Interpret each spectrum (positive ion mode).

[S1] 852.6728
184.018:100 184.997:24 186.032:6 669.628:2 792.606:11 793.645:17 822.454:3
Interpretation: Tentative composition C50H93NO7P+. The selected precursor is its M+2 isotope peak. RT = 22.9 min

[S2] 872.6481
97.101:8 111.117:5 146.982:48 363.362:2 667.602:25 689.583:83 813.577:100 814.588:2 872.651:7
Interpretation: Likely formula C50H92NO7P ([M+Na]+, ion C50H92NNaO7P+). Class: Glycerophospholipids. RT = 22.9 min.
Fragment ions: 97.101: C7H13+; 111.117: C8H15+; 146.982: C2H5NaO4P+; 813.577: C47H83NaO7P+ loss of C3H9N; 872.651: C50H92NNaO7P+ precursor

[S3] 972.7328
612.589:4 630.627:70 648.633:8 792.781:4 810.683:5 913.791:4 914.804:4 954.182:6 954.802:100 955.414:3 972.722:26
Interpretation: Tentative composition C54H102NO13+. A better scan would help confirm this. RT = 22.9 min

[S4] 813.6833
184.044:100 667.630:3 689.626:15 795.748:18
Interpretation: Lipid SM 42:2;O2 (C47H93N2O6P, [M+H]+); chains and positions are not fixed. A better scan would help confirm this. RT = 22.9 min

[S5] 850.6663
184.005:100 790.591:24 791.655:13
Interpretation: Tentative composition C50H93NO7P+. RT = 23.0 min

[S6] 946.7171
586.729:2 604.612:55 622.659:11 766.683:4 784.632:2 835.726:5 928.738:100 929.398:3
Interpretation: Composition C52H100NO13+; not identified further. A better scan would help confirm this. Much of the strong signal is not assigned to this ion. RT = 23.0 min

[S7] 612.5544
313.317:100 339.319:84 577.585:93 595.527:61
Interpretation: Tentative composition C37H74NO5+. Much of the strong signal is not assigned to this ion. RT = 23.1 min

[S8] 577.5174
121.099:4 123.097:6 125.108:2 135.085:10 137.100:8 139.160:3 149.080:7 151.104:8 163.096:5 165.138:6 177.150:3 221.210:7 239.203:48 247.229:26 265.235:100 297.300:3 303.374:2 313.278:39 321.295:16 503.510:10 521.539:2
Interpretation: Composition C37H69O4+; not identified further. A better scan would help confirm this. RT = 23.1 min

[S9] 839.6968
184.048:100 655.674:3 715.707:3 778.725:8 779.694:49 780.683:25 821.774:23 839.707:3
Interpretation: Tentative composition C49H96N2O6P+. A better scan would help confirm this. RT = 23.2 min

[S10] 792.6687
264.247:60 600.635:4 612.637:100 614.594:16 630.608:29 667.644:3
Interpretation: Composition C48H90NO7+; not identified further. A better scan would help confirm this. RT = 23.3 min

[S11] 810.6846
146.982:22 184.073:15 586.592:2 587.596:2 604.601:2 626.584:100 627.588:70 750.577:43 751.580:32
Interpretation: Tentative composition C48H92NO8+. RT = 23.3 min

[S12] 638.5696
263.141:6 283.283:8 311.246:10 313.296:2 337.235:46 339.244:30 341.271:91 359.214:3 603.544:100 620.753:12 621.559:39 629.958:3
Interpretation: Tentative composition C39H76NO5+. RT = 23.4 min

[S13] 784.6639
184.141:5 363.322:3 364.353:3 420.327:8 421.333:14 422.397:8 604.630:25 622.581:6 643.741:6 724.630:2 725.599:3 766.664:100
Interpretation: Tentative composition C46H90NO8+. RT = 23.4 min

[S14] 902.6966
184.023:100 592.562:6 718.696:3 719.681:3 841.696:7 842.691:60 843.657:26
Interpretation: Tentative composition C54H97NO7P+. A better scan would help confirm this. RT = 23.6 min

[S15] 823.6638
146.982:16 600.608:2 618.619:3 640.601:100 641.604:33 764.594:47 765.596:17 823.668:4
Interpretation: Likely formula C46H93N2O6P ([M+Na]+, ion C46H93N2NaO6P+). Class: Sphingolipids. RT = 23.6 min.
Fragment ions: 146.982: C2H5NaO4P+; 764.594: C43H84NNaO6P+ loss of C3H9N; 823.668: C46H93N2NaO6P+ precursor

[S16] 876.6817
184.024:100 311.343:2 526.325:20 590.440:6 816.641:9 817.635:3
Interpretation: Tentative composition C52H95NO7P+. A better scan would help confirm this. RT = 23.7 min

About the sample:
Source: Homo sapiens
Instrument: LTQ Velos ETD
Study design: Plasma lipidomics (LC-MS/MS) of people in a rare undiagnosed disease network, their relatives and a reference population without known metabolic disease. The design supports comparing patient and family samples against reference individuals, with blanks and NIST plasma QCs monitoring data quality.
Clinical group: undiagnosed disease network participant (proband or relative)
Method: LC-MS/MS lipidomics positive mode
Material: blood plasma
Project: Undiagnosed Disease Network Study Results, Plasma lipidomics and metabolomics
